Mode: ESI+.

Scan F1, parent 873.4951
strong (>30%): 86.0966 [C5H12N+] 72.0811 [C4H10N+] 185.1653 [C10H21N2O+] 245.0772 [C9H13N2O6+]
medium (5-30%): 70.0656 [C4H8N+] 197.1285 [C10H17N2O2+] 187.1443 [C9H19N2O2+] 358.1621 213.1605 [C11H21N2O2+] 215.1394 [C10H19N2O3+] 229.1184 [C10H17N2O4+] 217.0820 [C8H13N2O5+] 243.1340 [C11H19N2O4+] 328.1867 [C15H26N3O5+] 201.1235 [C9H17N2O3+] 225.1238 [C11H17N2O3+] 471.2472 129.1024 [C6H13N2O+] 102.0553 [C4H8NO2+]
weak (<5%): 101.0715 [C4H9N2O+] 664.4818 156.0548 441.1990 84.0444 [C4H6NO+] 457.2247 653.3545 84.0809 183.1136
-> Tentative composition C39H69N8O14+. RT 200 s.

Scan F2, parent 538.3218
strong (>30%): 538.3215 [precursor] 425.2376 [C18H34N4NaO6+] 86.0966 [C5H12N+] 278.1840
medium (5-30%): 324.1893 70.0656 [C4H8N+] 72.0812 [C4H10N+] 306.1787 120.0810 [C8H10N+] 381.2103 [C16H30N4NaO5+] 363.2385 211.1054 [C8H16N2NaO3+] 84.0810 [C5H10N+] 379.2316 [C17H32N4NaO4+] 110.0714 [C5H8N3+] 407.2269 [C18H32N4NaO5+]
weak (<5%): 104.0530 136.0757 [C8H10NO+] 154.0838 426.2439 192.1107 129.1022 102.0551 494.2928 150.0590 199.1806 165.1001 159.0922
-> Ion C24H45N5NaO7+, likely [M+Na]+ of C24H45N5O7; structure open. RT 204 s.

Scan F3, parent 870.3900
strong (>30%): 86.0966 [C5H12N+] 201.1234 [C9H17N2O3+] 136.0759 [C8H10NO+] 70.0654 [C4H8N+]
medium (5-30%): 229.1195 120.0808 [C8H10N+] 72.0811 [C4H10N+] 84.0447 [C4H6NO+] 129.1023 [C6H13N2O+] 217.0826 74.0604 [C3H8NO+] 279.0975 [C13H15N2O5+] 251.1025 [C12H15N2O4+] 171.0770 [C7H11N2O3+] 169.1335 [C9H17N2O+] 215.1400 [C10H19N2O3+] 84.0810 [C5H10N+] 277.1569 110.0715 [C5H8N3+] 625.8401 319.1681 150.0590 [C5H12NO2S+] 394.1972 101.0709 [C4H9N2O+] 131.8417 406.6529
weak (<5%): 167.1197 86.0042
-> Tentative composition C38H60N7O14S+. RT 212 s.

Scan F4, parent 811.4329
strong (>30%): 86.0967 [C5H12N+] 70.0655 [C4H8N+] 72.0811 [C4H10N+]
medium (5-30%): 242.1524 [C14H21NNaO+] 120.0810 [C8H10N+] 129.1023 [C6H13N2O+] 84.0811 [C5H10N+] 245.1127 84.0447 [C4H6NO+] 811.4334 [precursor] 270.1836 [C16H25NNaO+] 157.1343 [C8H17N2O+] 185.1289 [C9H17N2O2+] 171.1138 183.1496 [C10H19N2O+] 136.0762 [C8H10NO+] 155.0818 [C7H11N2O2+] 356.2034 110.0712 [C5H8N3+] 355.2325 514.8855 460.6563 58.9363 64.0351 58.9332
weak (<5%): 56.9112
-> Ion C38H60N8NaO10+, likely [M+Na]+ of C38H60N8O10; structure open. This ion alone may not settle the call. RT 206 s.

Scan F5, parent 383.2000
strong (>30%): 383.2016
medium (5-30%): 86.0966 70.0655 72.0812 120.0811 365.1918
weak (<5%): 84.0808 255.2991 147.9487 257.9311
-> Fragments with one fitting formula: 120.0811 C8H10N+, 86.0966 C5H12N+, 84.0808 C5H10N+, 72.0812 C4H10N+, 70.0655 C4H8N+. Often a marker: 120.0811 (phenylalanine immonium), 86.0966 (leucine or isoleucine immonium), 84.0808 (lysine or pipecolate immonium); isomers are possible. Formula: undetermined. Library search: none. RT 203 s.

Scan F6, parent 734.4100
strong (>30%): 86.0965 [C5H12N+] 70.0655 [C4H8N+] 120.0811 [C8H10N+] 72.0811 [C4H10N+]
medium (5-30%): 110.0714 [C5H8N3+] 129.1023 [C6H13N2O+] 136.0756 [C8H10NO+] 84.0446 [C4H6NO+] 84.0810 [C5H10N+] 104.0528 261.1602 [C15H21N2O2+] 173.1289 [C8H17N2O2+] 88.0390 [C3H6NO2+] 186.1229 260.3080 226.0832 233.1656 [C14H21N2O+] 214.1196 [C9H16N3O3+] 106.9232 101.0712 [C4H9N2O+] 56.0499 [C3H6N+] 183.1490 [C10H19N2O+]
-> Tentative composition C35H56N7O10+. RT 204 s.

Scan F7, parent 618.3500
strong (>30%): 86.0966 [C5H12N+] 70.0655 [C4H8N+] 72.0811 [C4H10N+]
medium (5-30%): 136.0755 [C8H10NO+] 120.0810 [C8H10N+] 199.1811 [C11H23N2O+] 84.0447 [C4H6NO+] 129.1024 [C6H13N2O+] 227.1764 [C12H23N2O2+] 84.0810 [C5H10N+] 110.0715 [C5H8N3+] 102.0550 [C4H8NO2+]
weak (<5%): 215.1397 [C10H19N2O3+] 150.0587 201.1238 [C9H17N2O3+] 116.0710 356.2198 185.1646 74.0605 104.0532 329.1531 249.1594 152.8152 197.1292 141.1028 56.0500 490.1844 200.1398
-> Ion C31H48N5O8+, likely [M+H]+ of C31H47N5O8; structure open. This scan alone may not settle the call. RT 202 s.
Candidates for C31H47N5O8 [M+H]+, with the chance of each: 0.06 CCC(C)C(NC(=O)C(N)CCC(=O)O)C(=O)NC(CC(C)C)C(=O)N1CCCC1C(=O)NC(Cc1ccccc1)C(=O)O (in silico) | 0.05 CCC(C)C(NC(=O)C(N)CCC(=O)O)C(=O)NC(C(=O)N1CCCC1C(=O)NC(Cc1ccccc1)C(=O)O)C(C)CC (in silico) | 0.89 not listed

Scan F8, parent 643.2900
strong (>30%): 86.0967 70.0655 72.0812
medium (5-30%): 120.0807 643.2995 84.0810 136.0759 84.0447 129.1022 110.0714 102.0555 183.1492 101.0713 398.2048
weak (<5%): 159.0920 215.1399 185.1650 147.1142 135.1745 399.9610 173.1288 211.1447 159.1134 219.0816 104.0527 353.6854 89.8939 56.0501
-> Fragments with one fitting formula: 136.0759 C8H10NO+, 120.0807 C8H10N+, 110.0714 C5H8N3+, 102.0555 C4H8NO2+, 101.0713 C4H9N2O+, 86.0967 C5H12N+, 84.0810 C5H10N+, 84.0447 C4H6NO+, 72.0812 C4H10N+, 70.0655 C4H8N+. Often a marker: 120.0807 (phenylalanine immonium), 86.0967 (leucine or isoleucine immonium), 70.0655 (proline immonium); isomers are possible. Formula: undetermined. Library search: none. RT 201 s.

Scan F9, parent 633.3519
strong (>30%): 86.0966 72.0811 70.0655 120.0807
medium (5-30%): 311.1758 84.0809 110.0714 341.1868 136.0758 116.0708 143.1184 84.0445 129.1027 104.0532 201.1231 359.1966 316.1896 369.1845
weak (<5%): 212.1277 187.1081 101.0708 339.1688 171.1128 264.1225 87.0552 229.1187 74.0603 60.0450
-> Fragments with one fitting formula: 143.1184 C7H15N2O+, 136.0758 C8H10NO+, 129.1027 C6H13N2O+, 120.0807 C8H10N+, 116.0708 C5H10NO2+, 110.0714 C5H8N3+, 86.0966 C5H12N+, 84.0809 C5H10N+, 84.0445 C4H6NO+, 72.0811 C4H10N+, 70.0655 C4H8N+. Often a marker: 136.0758 (tyrosine immonium), 120.0807 (phenylalanine immonium), 110.0714 (histidine immonium); isomers are possible. Formula: undetermined. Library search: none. RT 203 s.

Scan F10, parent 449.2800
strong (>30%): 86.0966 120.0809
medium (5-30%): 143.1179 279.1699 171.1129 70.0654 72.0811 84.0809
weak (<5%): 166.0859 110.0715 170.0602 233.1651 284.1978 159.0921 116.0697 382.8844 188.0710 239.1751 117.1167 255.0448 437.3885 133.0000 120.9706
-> Tentative formulas, best first: C28H37N2O3+, score 0.62. Top candidate: [M+H]+ of C28H36N2O3. Under C28H37N2O3+: fragment formulas: 279.1699 C15H23N2O3+, 171.1129 C8H15N2O2+, 143.1179 C7H15N2O+, 120.0809 C8H10N+, 86.0966 C5H12N+, 84.0809 C5H10N+, 72.0811 C4H10N+, 70.0654 C4H8N+. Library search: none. RT 207 s.

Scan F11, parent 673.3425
strong (>30%): 86.0967 [C5H12N+] 673.3422 [precursor] 70.0654 [C4H8N+] 72.0811 [C4H10N+]
medium (5-30%): 553.3007 120.0807 [C8H10N+] 344.1715 [C16H26NO7+] 511.2905 343.1645 84.0810 [C5H10N+] 414.2365 [C21H33N3NaO4+] 319.1644 129.1025 [C6H13N2O+] 138.0527 [C5H9NNaO2+] 136.0757 [C8H10NO+] 110.0713 [C5H8N3+] 184.0733 [C10H11NNaO+] 364.2224 301.1534 [C15H22N2NaO3+] 240.1364 [C14H19NNaO+] 84.0448 [C4H6NO+] 201.1239 [C9H17N2O3+] 637.3233 456.2433 74.0601 [C3H8NO+] 215.1387 [C10H19N2O3+] 87.1000 267.1700 [C14H23N2O3+]
-> Tentative composition C32H50N4NaO10+. RT 201 s.

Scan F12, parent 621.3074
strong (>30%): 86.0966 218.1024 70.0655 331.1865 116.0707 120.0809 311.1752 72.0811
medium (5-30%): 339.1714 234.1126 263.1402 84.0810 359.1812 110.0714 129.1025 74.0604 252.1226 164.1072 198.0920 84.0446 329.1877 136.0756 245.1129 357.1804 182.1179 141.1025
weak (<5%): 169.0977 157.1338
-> Fragments with one fitting formula: 164.1072 C10H14NO+, 141.1025 C7H13N2O+, 129.1025 C6H13N2O+, 120.0809 C8H10N+, 116.0707 C5H10NO2+, 110.0714 C5H8N3+, 86.0966 C5H12N+, 84.0810 C5H10N+, 84.0446 C4H6NO+, 74.0604 C3H8NO+, 72.0811 C4H10N+, 70.0655 C4H8N+. Often a marker: 120.0809 (phenylalanine immonium), 110.0714 (histidine immonium), 86.0966 (leucine or isoleucine immonium); isomers are possible. Formula: undetermined. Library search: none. RT 208 s.

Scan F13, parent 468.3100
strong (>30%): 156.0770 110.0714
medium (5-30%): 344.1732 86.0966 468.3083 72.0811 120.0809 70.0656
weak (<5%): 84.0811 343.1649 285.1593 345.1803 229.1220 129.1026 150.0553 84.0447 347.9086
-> Fragments with one fitting formula: 156.0770 C6H10N3O2+, 120.0809 C8H10N+, 110.0714 C5H8N3+, 86.0966 C5H12N+, 72.0811 C4H10N+, 70.0656 C4H8N+. Often a marker: 110.0714 (histidine immonium), 86.0966 (leucine or isoleucine immonium); isomers are possible. Formula: undetermined. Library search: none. RT 210 s.

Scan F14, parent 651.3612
strong (>30%): 311.1752 [C19H23N2O2+] 341.1865 [C20H25N2O3+] 86.0966 [C5H12N+] 359.1971 [C20H27N2O4+] 264.1233 [C14H18NO4+] 116.0708 [C5H10NO2+] 369.1820 [C21H25N2O4+] 212.1283 [C11H18NO3+] 387.1921 [C21H27N2O5+] 339.1706 [C20H23N2O3+] 120.0810 [C8H10N+] 72.0812 [C4H10N+] 70.0655 [C4H8N+]
medium (5-30%): 229.1549 [C11H21N2O3+] 482.2650 452.2545 228.1024 [C14H14NO2+] 233.1652 [C14H21N2O+] 198.0913 [C13H12NO+] 261.1606 [C15H21N2O2+] 377.2074 [C20H29N2O5+] 164.1073 [C10H14NO+] 282.1343 [C14H20NO5+] 230.1396 [C11H20NO4+] 246.1131 [C14H16NO3+] 194.1186 [C11H16NO2+] 84.0809 [C5H10N+] 56.0500 [C3H6N+]
-> Tentative composition C32H51N4O10+. RT 201 s.

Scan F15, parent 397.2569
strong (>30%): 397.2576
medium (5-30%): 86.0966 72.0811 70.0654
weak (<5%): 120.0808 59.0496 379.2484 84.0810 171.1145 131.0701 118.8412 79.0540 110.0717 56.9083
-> Fragments with one fitting formula: 120.0808 C8H10N+, 86.0966 C5H12N+, 84.0810 C5H10N+, 79.0540 C6H7+, 72.0811 C4H10N+, 70.0654 C4H8N+, 59.0496 C3H7O+. Often a marker: 120.0808 (phenylalanine immonium), 86.0966 (leucine or isoleucine immonium), 70.0654 (proline immonium); isomers are possible. Formula: undetermined. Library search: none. RT 205 s.

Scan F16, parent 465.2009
strong (>30%): 465.1975 [precursor]
medium (5-30%): 86.0967 [C5H12N+] 70.0655 [C4H8N+] 120.0806 [C8H10N+] 72.0809 [C4H10N+] 110.0708
weak (<5%): 84.0807 [C5H10N+] 129.1017 [C6H13N2O+] 136.0754 [C8H10NO+] 84.0445 [C4H6NO+] 101.0695 222.9993 281.1592 70.0064
-> Ion C24H30N2NaO6+, likely [M+Na]+ of C24H30N2O6; structure open. This ion alone may not settle the call. RT 209 s.

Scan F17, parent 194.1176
strong (>30%): 194.1178 [precursor] 135.0441 [C8H7O2+ (C3H9N lost)]
medium (5-30%): 58.0656 [C3H8N+]
weak (<5%): 107.0491 [C7H7O+ (C4H9NO lost)] 133.1016 136.0473 148.1121
-> Tentatively (4-carboxyphenyl)methyl-trimethylazanium, C[N+](C)(C)Cc1ccc(C(=O)O)cc1 (C11H16NO2, [M]+). RT 208 s.
Candidates for C11H16NO2 [M]+, with the chance of each: 0.58 (4-carboxyphenyl)methyl-trimethylazanium, C[N+](C)(C)Cc1ccc(C(=O)O)cc1 | 0.06 (3-carboxyphenyl)methyl-trimethylazanium, C[N+](C)(C)Cc1cccc(C(=O)O)c1 | 0.36 not listed

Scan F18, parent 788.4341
strong (>30%): 86.0966 [C5H12N+] 70.0655 [C4H8N+]
medium (5-30%): 169.1341 [C9H17N2O+] 101.0710 [C4H9N2O+] 272.1613 197.1286 [C10H17N2O2+] 120.0810 [C8H10N+] 84.0446 [C4H6NO+] 72.0810 [C4H10N+] 242.1503 [C11H20N3O3+] 231.1138 [C13H15N2O2+] 171.1132 [C8H15N2O2+] 143.1184 [C7H15N2O+] 276.1347 [C14H18N3O3+] 419.2293 472.2571 [C24H34N5O5+] 129.0661 [C5H9N2O2+] 370.2083
weak (<5%): 259.1765 [C11H23N4O3+] 219.1138 [C12H15N2O2+] 517.2797 110.0714 [C5H8N3+] 136.0762 [C8H10NO+] 84.0811 217.1348 102.0552 129.1022 344.1981
-> Ion C37H58N9O10+, likely [M+H]+ of C37H57N9O10; structure open. RT 198 s.

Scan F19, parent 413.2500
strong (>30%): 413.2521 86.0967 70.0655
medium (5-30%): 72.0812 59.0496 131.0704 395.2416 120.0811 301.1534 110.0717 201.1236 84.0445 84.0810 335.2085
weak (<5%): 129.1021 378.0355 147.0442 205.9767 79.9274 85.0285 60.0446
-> Fragments with one fitting formula: 131.0704 C6H11O3+, 120.0811 C8H10N+, 86.0967 C5H12N+, 85.0285 C4H5O2+, 84.0810 C5H10N+, 84.0445 C4H6NO+, 72.0812 C4H10N+, 70.0655 C4H8N+, 59.0496 C3H7O+. Often a marker: 120.0811 (phenylalanine immonium), 86.0967 (leucine or isoleucine immonium), 70.0655 (proline immonium); isomers are possible. Formula: undetermined. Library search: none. RT 201 s.

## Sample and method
Organism: Mus musculus
Acquired on: Q Exactive
Preparation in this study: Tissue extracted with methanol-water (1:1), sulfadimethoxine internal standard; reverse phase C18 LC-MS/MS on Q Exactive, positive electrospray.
Material: caecum
Method: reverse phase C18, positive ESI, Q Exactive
Extract: methanol-water (1:1)
Project: ABX 3D Mouse Plates 1-16
Keywords: 3DMouse
